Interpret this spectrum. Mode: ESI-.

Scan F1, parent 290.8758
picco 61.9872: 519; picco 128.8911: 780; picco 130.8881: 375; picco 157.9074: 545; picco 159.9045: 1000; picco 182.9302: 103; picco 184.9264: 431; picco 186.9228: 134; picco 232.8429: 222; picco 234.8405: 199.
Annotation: Reads as inorganic or metal-containing ion. Estimated probability 0.80. Observed at 7.4 min. Collision energy 40.

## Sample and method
Organism: Homo sapiens
Instrument: Thermo Q Exactive HF-X Orbitrap
Strain: SNU-668 Erastin-resistant
Genotype: non-targeting control shRNA
Method: negative ion mode
Material: gastric cancer cells
Sample metadata: sample source: NC5; treatment: Control
Study: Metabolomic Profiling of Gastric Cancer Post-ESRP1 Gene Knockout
